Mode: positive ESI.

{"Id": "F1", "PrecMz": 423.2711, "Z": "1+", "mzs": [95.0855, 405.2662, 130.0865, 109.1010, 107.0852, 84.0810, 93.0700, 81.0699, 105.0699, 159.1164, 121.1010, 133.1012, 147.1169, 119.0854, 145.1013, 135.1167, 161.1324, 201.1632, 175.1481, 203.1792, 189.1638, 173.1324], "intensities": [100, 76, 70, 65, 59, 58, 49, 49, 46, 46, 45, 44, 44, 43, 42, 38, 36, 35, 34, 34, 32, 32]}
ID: Small ions: 173.1324 C13H17+, 161.1324 C12H17+, 159.1164 C12H15+, 147.1169 C11H15+, 145.1013 C11H13+, 135.1167 C10H15+, 133.1012 C10H13+, 130.0865 C6H12NO2+, 121.1010 C9H13+, 119.0854 C9H11+, 109.1010 C8H13+, 107.0852 C8H11+, 105.0699 C8H9+, 95.0855 C7H11+, 93.0700 C7H9+, 84.0810 C5H10N+, 81.0699 C6H9+. Commonly read as 84.0810 (lysine or pipecolate immonium), though other structures fit. Formula: undetermined. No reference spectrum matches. Elutes at 4.9 min.

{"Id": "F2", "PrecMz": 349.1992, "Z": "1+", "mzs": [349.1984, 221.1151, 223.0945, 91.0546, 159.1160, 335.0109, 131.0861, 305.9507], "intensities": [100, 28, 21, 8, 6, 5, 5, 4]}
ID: Ion C18H30NaO5+, likely [M+Na]+ of C18H30O5; structure open. Elutes at 5.2 min.
Annotated peaks: m/z 91.0546 C7H7+ | m/z 131.0861 C10H11+ | m/z 159.1160 C12H15+ | m/z 221.1151 C11H18NaO3+ | m/z 223.0945 C10H16NaO4+ | m/z 349.1984 precursor

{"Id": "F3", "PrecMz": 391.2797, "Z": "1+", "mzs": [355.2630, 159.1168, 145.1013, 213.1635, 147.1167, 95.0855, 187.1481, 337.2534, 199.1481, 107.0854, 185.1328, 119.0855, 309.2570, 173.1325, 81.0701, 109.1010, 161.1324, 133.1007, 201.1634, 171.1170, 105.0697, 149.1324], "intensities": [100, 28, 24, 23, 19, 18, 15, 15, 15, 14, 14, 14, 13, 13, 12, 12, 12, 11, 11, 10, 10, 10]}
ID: Small ions: 173.1325 C13H17+, 171.1170 C13H15+, 161.1324 C12H17+, 159.1168 C12H15+, 149.1324 C11H17+, 147.1167 C11H15+, 145.1013 C11H13+, 133.1007 C10H13+, 119.0855 C9H11+, 109.1010 C8H13+, 107.0854 C8H11+, 105.0697 C8H9+, 95.0855 C7H11+, 81.0701 C6H9+. Formula: undetermined. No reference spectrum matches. Elutes at 4.9 min.

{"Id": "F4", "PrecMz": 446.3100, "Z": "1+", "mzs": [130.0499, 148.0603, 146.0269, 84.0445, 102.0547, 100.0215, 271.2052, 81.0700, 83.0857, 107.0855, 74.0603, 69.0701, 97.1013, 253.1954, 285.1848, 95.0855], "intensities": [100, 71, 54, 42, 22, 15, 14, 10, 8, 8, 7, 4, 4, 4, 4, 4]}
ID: Ion C23H44NO7+, likely [M+H]+ of C23H43NO7; structure open. Likely class: Carboxylic acids and derivatives. A better scan would help confirm this. Elutes at 4.9 min.
Annotated peaks: m/z 69.0701 C5H9+ | m/z 74.0603 C3H8NO+ | m/z 81.0700 C6H9+ | m/z 83.0857 C6H11+ | m/z 84.0445 C4H6NO+ | m/z 95.0855 C7H11+ | m/z 97.1013 C7H13+ | m/z 102.0547 C4H8NO2+ | m/z 107.0855 C8H11+ | m/z 130.0499 C5H8NO3+ | m/z 148.0603 C5H10NO4+
Chance of each structure for C23H43NO7 [M+H]+: CCCCCCCCC(O)C(O)CCCCCCCC(=O)NC(CCC(=O)O)C(=O)O (in silico) (5%) | O=C(O)CCC(NC(=O)CC(O)CCCCCCCCCCCCCCCO)C(=O)O (in silico) (4%) | CCCCCC(OC(=O)CCC(N)C(=O)O)C(O)CCCCCCCCCCC(=O)O (4%) | not listed (87%)

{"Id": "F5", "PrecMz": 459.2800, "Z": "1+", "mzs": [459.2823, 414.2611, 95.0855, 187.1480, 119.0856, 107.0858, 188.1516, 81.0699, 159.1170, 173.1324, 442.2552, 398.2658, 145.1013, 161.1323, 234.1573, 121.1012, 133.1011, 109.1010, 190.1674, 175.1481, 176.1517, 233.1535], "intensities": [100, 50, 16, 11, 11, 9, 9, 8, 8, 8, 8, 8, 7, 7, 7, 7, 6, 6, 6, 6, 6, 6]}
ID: Losses from the precursor: NH3 to 442.2552. Small ions: 173.1324 C13H17+, 161.1323 C12H17+, 159.1170 C12H15+, 145.1013 C11H13+, 133.1011 C10H13+, 121.1012 C9H13+, 119.0856 C9H11+, 109.1010 C8H13+, 107.0858 C8H11+, 95.0855 C7H11+, 81.0699 C6H9+. Formula candidates: C21H39N4O7+ (100% of fragment height). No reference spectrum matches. Elutes at 5.0 min.

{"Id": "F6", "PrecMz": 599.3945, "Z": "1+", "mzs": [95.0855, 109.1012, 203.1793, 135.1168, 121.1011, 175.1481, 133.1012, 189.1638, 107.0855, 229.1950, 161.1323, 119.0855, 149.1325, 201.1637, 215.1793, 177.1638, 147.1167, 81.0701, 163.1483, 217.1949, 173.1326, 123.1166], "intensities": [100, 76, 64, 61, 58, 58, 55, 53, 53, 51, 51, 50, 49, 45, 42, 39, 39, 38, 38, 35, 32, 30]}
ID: Tentatively soyasapogenol B 3-O-beta-glucuronide, CC1(C)CC(O)C2(C)CCC3(C)C(=CCC4C5(C)CCC(OC6OC(C(=O)O)C(O)C(O)C6O)C(C)(CO)C5CCC43C)C2C1 or a related isomer (C36H58O9, [M+H-2H2O]+). Elutes at 5.0 min.
Annotated peaks: m/z 81.0701 C6H9+ | m/z 95.0855 C7H11+ | m/z 107.0855 C8H11+ | m/z 109.1012 C8H13+ | m/z 119.0855 C9H11+ | m/z 121.1011 C9H13+ | m/z 123.1166 C9H15+ | m/z 133.1012 C10H13+ | m/z 135.1168 C10H15+ | m/z 147.1167 C11H15+ | m/z 149.1325 C11H17+ | m/z 161.1323 C12H17+ | m/z 163.1483 C12H19+ | m/z 173.1326 C13H17+ | m/z 175.1481 C13H19+ | m/z 177.1638 C13H21+ | m/z 189.1638 C14H21+ | m/z 201.1637 C15H21+ | m/z 203.1793 C15H23+ | m/z 215.1793 C16H23+ | m/z 217.1949 C16H25+ | m/z 229.1950 C17H25+
Chance of each structure for C36H58O9 [M+H-2H2O]+: soyasapogenol B 3-O-beta-glucuronide, CC1(C)CC(O)C2(C)CCC3(C)C(=CCC4C5(C)CCC(OC6OC(C(=O)O)C(O)C(O)C6O)C(C)(CO)C5CCC43C)C2C1 (24%) | not listed (76%)

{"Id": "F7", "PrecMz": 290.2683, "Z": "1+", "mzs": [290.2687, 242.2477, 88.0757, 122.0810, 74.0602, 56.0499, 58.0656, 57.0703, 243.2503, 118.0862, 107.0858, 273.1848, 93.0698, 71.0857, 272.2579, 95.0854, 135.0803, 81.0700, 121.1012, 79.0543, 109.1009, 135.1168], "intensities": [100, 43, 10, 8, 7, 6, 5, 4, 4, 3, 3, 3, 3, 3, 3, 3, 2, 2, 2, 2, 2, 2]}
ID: The ion is C16H36NO3+. Elutes at 5.1 min.
Annotated peaks: m/z 56.0499 C3H6N+ | m/z 57.0703 C4H9+ | m/z 58.0656 C3H8N+ | m/z 71.0857 C5H11+ | m/z 74.0602 C3H8NO+ | m/z 79.0543 C6H7+ | m/z 81.0700 C6H9+ | m/z 88.0757 C4H10NO+ | m/z 93.0698 C7H9+ | m/z 95.0854 C7H11+ | m/z 107.0858 C8H11+ | m/z 109.1009 C8H13+ | m/z 118.0862 C5H12NO2+ | m/z 121.1012 C9H13+ | m/z 122.0810 C4H12NO3+ | m/z 135.1168 C10H15+ | m/z 242.2477 C15H32NO+ (loss of CH4O2) | m/z 272.2579 C16H34NO2+ (loss of H2O) | m/z 290.2687 precursor
Chance of each structure for C16H36NO3 [M]+: dodecyl-hydroxy-bis(2-hydroxyethyl)azanium, CCCCCCCCCCCC[N+](O)(CCO)CCO (30%) | CCCCCCCCCCCC[N+](CO)(CO)CCO (in silico) (3%) | not listed (67%)

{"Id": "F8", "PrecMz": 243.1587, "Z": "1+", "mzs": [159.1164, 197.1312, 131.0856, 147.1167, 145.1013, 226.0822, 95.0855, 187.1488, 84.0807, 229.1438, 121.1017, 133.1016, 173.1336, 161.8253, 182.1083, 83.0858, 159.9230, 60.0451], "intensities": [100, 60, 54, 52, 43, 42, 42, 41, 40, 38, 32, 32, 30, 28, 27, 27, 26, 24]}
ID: Small ions: 121.1017 C9H13+, 95.0855 C7H11+, 84.0807 C5H10N+, 83.0858 C6H11+. Commonly read as 84.0807 (lysine or pipecolate immonium), though other structures fit. Formula: undetermined. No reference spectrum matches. Elutes at 5.0 min.

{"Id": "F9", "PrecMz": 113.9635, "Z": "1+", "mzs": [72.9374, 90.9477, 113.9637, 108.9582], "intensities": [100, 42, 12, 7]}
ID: Probably not a sample metabolite as such: iron adduct ion, FeC2H4NO+. Elutes at 4.9 min.

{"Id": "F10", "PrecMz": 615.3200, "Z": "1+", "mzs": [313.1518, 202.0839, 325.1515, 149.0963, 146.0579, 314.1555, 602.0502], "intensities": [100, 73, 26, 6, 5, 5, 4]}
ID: Small ions: 149.0963 C10H13O+. Formula candidates: C28H53N2NaO7PS+ (86% of fragment height). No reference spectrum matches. Elutes at 5.2 min.

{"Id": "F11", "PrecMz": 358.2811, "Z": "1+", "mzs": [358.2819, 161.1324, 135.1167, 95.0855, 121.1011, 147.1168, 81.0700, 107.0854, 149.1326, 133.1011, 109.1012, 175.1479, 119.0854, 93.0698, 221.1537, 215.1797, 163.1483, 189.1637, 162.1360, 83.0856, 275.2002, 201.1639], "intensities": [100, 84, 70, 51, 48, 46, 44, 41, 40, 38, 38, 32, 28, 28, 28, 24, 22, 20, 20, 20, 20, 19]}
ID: Ion formula probably C24H37O2+. What was isolated is the M+1 isotope of that ion. Elutes at 5.1 min.

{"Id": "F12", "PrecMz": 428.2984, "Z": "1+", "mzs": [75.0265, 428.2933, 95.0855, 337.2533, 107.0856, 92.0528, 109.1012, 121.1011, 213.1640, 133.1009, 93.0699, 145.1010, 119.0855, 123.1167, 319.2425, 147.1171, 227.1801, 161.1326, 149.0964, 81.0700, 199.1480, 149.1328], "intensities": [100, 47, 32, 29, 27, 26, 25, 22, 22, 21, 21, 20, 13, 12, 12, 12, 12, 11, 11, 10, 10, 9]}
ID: Ion formula probably C27H42NOS+. Elutes at 5.1 min.
Annotated peaks: m/z 75.0265 C3H7S+ | m/z 81.0700 C6H9+ | m/z 92.0528 C3H10NS+ | m/z 93.0699 C7H9+ | m/z 95.0855 C7H11+ | m/z 107.0856 C8H11+ | m/z 109.1012 C8H13+ | m/z 119.0855 C9H11+ | m/z 121.1011 C9H13+ | m/z 123.1167 C9H15+ | m/z 133.1009 C10H13+ | m/z 145.1010 C11H13+ | m/z 147.1171 C11H15+ | m/z 149.0964 C10H13O+ | m/z 149.1328 C11H17+ | m/z 161.1326 C12H17+ | m/z 199.1480 C15H19+ | m/z 213.1640 C16H21+ | m/z 227.1801 C17H23+ | m/z 319.2425 C24H31+ | m/z 337.2533 C24H33O+ (loss of C3H9NS) | m/z 428.2933 precursor
Chance of each structure for C27H45NO3S [M+H-2H2O]+: CSCCNC(=O)CCC(C)C1CCC2C3C=CC4CC(O)CCC4(C)C3CC(O)C12C (in silico) (19%) | not listed (81%)

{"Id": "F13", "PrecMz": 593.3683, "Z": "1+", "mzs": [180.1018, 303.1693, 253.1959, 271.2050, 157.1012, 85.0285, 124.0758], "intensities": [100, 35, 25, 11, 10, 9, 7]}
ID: The ion is C33H53O9+. A better scan would help confirm this. Much of the strong signal is not assigned to this ion. Elutes at 5.1 min.

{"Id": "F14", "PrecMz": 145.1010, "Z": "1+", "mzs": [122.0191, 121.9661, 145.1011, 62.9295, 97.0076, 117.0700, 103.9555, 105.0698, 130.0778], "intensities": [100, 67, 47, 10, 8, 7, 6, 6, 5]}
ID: The ion is C11H13+. A better scan would help confirm this. Much of the strong signal is not assigned to this ion. Elutes at 5.1 min.

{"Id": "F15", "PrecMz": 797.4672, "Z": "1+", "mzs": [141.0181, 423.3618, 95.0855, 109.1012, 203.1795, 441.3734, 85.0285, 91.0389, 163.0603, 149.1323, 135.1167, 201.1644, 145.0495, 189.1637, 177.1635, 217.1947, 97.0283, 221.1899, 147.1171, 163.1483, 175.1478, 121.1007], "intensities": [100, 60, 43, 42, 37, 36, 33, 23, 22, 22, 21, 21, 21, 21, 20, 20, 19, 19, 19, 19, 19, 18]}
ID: Tentatively Soyasaponin III, CC1(C)CC(O)C2(C)CCC3(C)C(=CCC4C5(C)CCC(OC6OC(C(=O)O)C(O)C(O)C6OC6OC(CO)C(O)C(O)C6O)C(C)(CO)C5CCC43C)C2C1 or a related isomer (C42H68O14, [M+H]+). Elutes at 5.0 min.
Annotated peaks: m/z 85.0285 C4H5O2+ | m/z 91.0389 C3H7O3+ | m/z 95.0855 C7H11+ | m/z 97.0283 C5H5O2+ | m/z 109.1012 C8H13+ | m/z 121.1007 C9H13+ | m/z 135.1167 C10H15+ | m/z 141.0181 C6H5O4+ | m/z 145.0495 C6H9O4+ | m/z 147.1171 C11H15+ | m/z 149.1323 C11H17+ | m/z 163.0603 C6H11O5+ | m/z 163.1483 C12H19+ | m/z 175.1478 C13H19+ | m/z 177.1635 C13H21+ | m/z 189.1637 C14H21+ | m/z 201.1644 C15H21+ | m/z 203.1795 C15H23+ | m/z 217.1947 C16H25+ | m/z 221.1899 C15H25O+ | m/z 423.3618 C30H47O+ | m/z 441.3734 C30H49O2+
Chance of each structure for C42H68O14 [M+H]+: Soyasaponin III, CC1(C)CC(O)C2(C)CCC3(C)C(=CCC4C5(C)CCC(OC6OC(C(=O)O)C(O)C(O)C6OC6OC(CO)C(O)C(O)C6O)C(C)(CO)C5CCC43C)C2C1 (29%) | not listed (71%)

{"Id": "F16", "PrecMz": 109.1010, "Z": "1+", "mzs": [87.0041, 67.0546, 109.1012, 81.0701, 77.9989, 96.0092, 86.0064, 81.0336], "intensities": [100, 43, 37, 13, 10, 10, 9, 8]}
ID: The ion is C8H13+. Much of the strong signal is not assigned to this ion. Elutes at 5.1 min.

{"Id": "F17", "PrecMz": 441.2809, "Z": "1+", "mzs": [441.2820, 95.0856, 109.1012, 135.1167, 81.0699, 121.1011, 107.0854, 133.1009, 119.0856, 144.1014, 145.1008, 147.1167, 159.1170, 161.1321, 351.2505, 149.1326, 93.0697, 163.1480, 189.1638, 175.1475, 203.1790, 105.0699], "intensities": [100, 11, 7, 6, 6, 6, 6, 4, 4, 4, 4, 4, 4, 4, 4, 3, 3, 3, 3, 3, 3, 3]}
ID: Tentatively the lipid LPC 12:0 (C20H42NO7P, [M+H]+). What was isolated is the M+1 isotope of that ion. Elutes at 4.9 min.

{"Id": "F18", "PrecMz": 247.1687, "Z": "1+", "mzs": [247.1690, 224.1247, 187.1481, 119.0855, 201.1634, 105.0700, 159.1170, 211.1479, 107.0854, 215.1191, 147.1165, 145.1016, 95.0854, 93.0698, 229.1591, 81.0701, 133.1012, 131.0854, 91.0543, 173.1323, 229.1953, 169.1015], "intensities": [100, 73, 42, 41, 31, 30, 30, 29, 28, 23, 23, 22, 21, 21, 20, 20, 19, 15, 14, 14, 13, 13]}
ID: The ion is C16H23O2+. Elutes at 5.0 min.
Annotated peaks: m/z 81.0701 C6H9+ | m/z 91.0543 C7H7+ | m/z 93.0698 C7H9+ | m/z 95.0854 C7H11+ | m/z 105.0700 C8H9+ | m/z 107.0854 C8H11+ | m/z 119.0855 C9H11+ | m/z 131.0854 C10H11+ | m/z 133.1012 C10H13+ | m/z 145.1016 C11H13+ | m/z 147.1165 C11H15+ | m/z 159.1170 C12H15+ (loss of C4H8O2) | m/z 169.1015 C13H13+ (loss of C3H10O2) | m/z 173.1323 C13H17+ (loss of C3H6O2) | m/z 187.1481 C14H19+ (loss of C2H4O2) | m/z 201.1634 C15H21+ (loss of CH2O2) | m/z 211.1479 C16H19+ (loss of 2 H2O) | m/z 229.1591 C16H21O+ (loss of H2O) | m/z 247.1690 precursor

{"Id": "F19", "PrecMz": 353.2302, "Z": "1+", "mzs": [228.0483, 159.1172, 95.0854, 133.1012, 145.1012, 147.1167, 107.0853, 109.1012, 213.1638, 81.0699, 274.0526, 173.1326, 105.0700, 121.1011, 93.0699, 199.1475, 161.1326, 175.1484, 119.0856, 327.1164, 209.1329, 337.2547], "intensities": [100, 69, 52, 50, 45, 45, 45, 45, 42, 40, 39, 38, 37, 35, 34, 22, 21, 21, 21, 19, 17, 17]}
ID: Ion formula probably C18H34NaO5+. A better scan would help confirm this. Elutes at 5.2 min.
Annotated peaks: m/z 81.0699 C6H9+ | m/z 93.0699 C7H9+ | m/z 95.0854 C7H11+ | m/z 105.0700 C8H9+ | m/z 107.0853 C8H11+ | m/z 109.1012 C8H13+ | m/z 119.0856 C9H11+ | m/z 121.1011 C9H13+ | m/z 133.1012 C10H13+ | m/z 145.1012 C11H13+ | m/z 147.1167 C11H15+ | m/z 159.1172 C12H15+ | m/z 161.1326 C12H17+ | m/z 173.1326 C13H17+ | m/z 175.1484 C13H19+ | m/z 199.1475 C15H19+ | m/z 213.1638 C16H21+

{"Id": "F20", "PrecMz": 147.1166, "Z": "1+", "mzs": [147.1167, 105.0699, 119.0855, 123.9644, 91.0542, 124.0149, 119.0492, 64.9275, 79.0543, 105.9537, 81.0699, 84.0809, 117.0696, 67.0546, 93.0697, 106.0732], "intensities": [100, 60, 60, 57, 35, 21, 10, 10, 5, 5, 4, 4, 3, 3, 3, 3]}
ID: Ion formula probably C11H15+. May be an in-source fragment. Elutes at 5.0 min.
Annotated peaks: m/z 67.0546 C5H7+ (loss of C6H8) | m/z 79.0543 C6H7+ (loss of C5H8) | m/z 81.0699 C6H9+ (loss of C5H6) | m/z 91.0542 C7H7+ (loss of C4H8) | m/z 93.0697 C7H9+ (loss of C4H6) | m/z 105.0699 C8H9+ (loss of C3H6) | m/z 117.0696 C9H9+ (loss of C2H6) | m/z 119.0855 C9H11+ (loss of C2H4) | m/z 147.1167 precursor

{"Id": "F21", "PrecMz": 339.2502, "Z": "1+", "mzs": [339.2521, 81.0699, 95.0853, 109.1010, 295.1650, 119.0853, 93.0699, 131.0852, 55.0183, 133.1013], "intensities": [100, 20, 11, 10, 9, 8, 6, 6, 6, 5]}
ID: The ion is C18H36NaO4+. A better scan would help confirm this. Elutes at 5.2 min.
Annotated peaks: m/z 55.0183 C3H3O+ | m/z 81.0699 C6H9+ | m/z 93.0699 C7H9+ | m/z 95.0853 C7H11+ | m/z 109.1010 C8H13+ | m/z 119.0853 C9H11+ | m/z 131.0852 C10H11+ | m/z 133.1013 C10H13+ | m/z 339.2521 precursor
Chance of each structure for C18H36O4 [M+Na]+: 9,10-Dihydroxystearic acid, CCCCCCCCC(O)C(O)CCCCCCCC(=O)O (17%) | 10,11-dihydroxy stearic acid, CCCCCCCC(O)C(O)CCCCCCCCC(=O)O (3%) | not listed (80%)

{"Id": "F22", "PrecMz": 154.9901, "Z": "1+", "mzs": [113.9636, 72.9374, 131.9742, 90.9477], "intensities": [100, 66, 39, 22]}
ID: Reads as inorganic or metal-containing ion. Elutes at 4.9 min.

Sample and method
Organism or sample type: Mus musculus
Instrument: Q Exactive
This injection: method: C18 reverse phase, positive mode, Q Exactive; strain: C57BL/6N; time: post stress; sleep: ad libitum; extract: methanol-water (1:1); treatment: BBS (control); latitude and longitude as deposited: 42.06 N, 87.67 W; material: stool
Title: ONR Primary - Stool
Keywords: sleep, GNPS, ONR, Stool, Metabolomics
